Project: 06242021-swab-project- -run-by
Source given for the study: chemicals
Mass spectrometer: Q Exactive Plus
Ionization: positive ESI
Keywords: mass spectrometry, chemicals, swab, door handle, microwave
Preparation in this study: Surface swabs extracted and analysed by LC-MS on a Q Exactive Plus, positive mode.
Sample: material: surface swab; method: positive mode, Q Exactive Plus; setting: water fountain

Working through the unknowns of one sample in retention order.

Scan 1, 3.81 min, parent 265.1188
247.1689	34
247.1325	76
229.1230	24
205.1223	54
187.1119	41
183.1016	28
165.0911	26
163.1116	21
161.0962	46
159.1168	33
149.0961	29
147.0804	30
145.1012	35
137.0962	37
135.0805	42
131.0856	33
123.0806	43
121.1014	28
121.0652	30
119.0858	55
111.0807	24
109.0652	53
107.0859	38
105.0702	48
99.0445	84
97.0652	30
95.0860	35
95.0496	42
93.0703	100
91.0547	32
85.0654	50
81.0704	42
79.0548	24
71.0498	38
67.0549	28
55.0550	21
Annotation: Composition C13H17N2O4+; not identified further. A better scan would help confirm this.
Peaks: 55.0550: C4H7+ | 67.0549: C5H7+ | 71.0498: C4H7O+ | 79.0548: C6H7+ | 81.0704: C6H9+ | 85.0654: C5H9O+ | 91.0547: C7H7+ | 93.0703: C7H9+ | 95.0496: C6H7O+ | 95.0860: C7H11+ | 97.0652: C6H9O+ | 99.0445: C5H7O2+ | 105.0702: C8H9+ | 107.0859: C8H11+ | 109.0652: C7H9O+ | 111.0807: C7H11O+ | 119.0858: C9H11+ | 121.0652: C8H9O+ | 123.0806: C8H11O+ | 131.0856: C10H11+ | 135.0805: C9H11O+ | 137.0962: C9H13O+ | 145.1012: C11H13+ | 147.0804: C10H11O+ | 149.0961: C10H13O+ | 159.1168: C12H15+ | 161.0962: C11H13O+ | 163.1116: C11H15O+ | 165.0911: C10H13O2+ | 183.1016: C10H15O3+ loss of C3H2N2O

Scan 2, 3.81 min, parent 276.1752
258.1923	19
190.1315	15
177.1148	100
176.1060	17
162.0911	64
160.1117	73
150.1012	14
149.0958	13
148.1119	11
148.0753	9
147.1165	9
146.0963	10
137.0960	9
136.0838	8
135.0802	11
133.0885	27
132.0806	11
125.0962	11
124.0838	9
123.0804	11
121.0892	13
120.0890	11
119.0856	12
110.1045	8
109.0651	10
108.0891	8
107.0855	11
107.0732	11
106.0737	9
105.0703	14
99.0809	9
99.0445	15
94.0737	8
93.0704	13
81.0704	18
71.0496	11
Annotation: Tentative composition C20H22N+. This spectrum alone may not be enough to confirm it.

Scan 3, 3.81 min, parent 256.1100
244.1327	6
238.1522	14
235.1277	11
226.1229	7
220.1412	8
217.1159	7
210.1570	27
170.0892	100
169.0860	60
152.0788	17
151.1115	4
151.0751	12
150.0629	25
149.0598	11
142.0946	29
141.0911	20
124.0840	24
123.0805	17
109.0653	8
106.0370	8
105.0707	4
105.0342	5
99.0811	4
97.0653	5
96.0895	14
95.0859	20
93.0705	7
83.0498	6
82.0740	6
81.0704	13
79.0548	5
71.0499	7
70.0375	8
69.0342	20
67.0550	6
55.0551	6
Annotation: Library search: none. Formula: undetermined. Small ions: 141.0911 C8H13O2+, 123.0805 C8H11O+, 109.0653 C7H9O+, 97.0653 C6H9O+, 95.0859 C7H11+, 81.0704 C6H9+.
